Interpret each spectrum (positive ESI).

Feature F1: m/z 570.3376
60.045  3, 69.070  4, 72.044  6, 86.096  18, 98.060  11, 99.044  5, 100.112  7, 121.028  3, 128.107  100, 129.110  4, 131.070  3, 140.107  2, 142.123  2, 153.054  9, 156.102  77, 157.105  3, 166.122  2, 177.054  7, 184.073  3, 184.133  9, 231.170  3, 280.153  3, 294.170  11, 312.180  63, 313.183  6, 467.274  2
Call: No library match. Tentative formulas, best first: C28H48N3O9+ (95% of fragment height). Assuming C28H48N3O9+: fragment formulas: 312.180 C16H26NO5+, 294.170 C16H24NO4+, 184.133 C10H18NO2+, 177.054 C10H9O3+, 156.102 C8H14NO2+, 153.054 C8H9O3+, 128.107 C7H14NO+, 100.112 C6H14N+, 99.044 C5H7O2+, 98.060 C5H8NO+, 86.096 C5H12N+, 72.044 C3H6NO+. tR 236 s.

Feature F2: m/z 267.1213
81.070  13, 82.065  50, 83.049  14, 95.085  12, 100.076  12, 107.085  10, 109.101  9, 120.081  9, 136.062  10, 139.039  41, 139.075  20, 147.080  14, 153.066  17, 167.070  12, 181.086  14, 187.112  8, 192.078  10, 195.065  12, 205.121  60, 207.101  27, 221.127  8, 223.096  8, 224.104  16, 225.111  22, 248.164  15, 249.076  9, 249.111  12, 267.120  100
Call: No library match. No confident formula. Precursor loses H2O to 249.111, C2H2O to 225.111, C2H4O2 to 207.101. Small ions: 139.075 C8H11O2+, 139.039 C7H7O3+, 136.062 C5H6N5+, 120.081 C8H10N+, 109.101 C8H13+, 107.085 C8H11+, 100.076 C5H10NO+, 95.085 C7H11+, 83.049 C5H7O+, 82.065 C5H8N+, 81.070 C6H9+. Possible markers: 136.062 (protonated adenine). tR 236 s.

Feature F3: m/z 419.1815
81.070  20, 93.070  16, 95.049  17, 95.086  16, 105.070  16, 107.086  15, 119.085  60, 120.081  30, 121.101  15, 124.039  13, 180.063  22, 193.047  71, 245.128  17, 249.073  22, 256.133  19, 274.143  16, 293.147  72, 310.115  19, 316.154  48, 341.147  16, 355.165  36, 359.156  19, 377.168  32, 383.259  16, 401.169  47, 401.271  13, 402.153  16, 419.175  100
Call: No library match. No confident formula. Precursor loses CH2O2 + H2O to 355.165. Small ions: 124.039 C6H6NO2+, 120.081 C8H10N+, 119.085 C9H11+, 107.086 C8H11+, 105.070 C8H9+, 95.086 C7H11+, 95.049 C6H7O+, 93.070 C7H9+, 81.070 C6H9+. Possible markers: 120.081 (phenylalanine immonium). tR 236 s.

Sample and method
Source: Alternaria
Instrument: Q Exactive
Sample: method: C18 reverse phase, positive ESI, Q Exactive; time: 3 weeks; material: fungal culture extract; extract: ethyl acetate
Dataset: Chemical and Genetic Fungal Diversity
MassIVE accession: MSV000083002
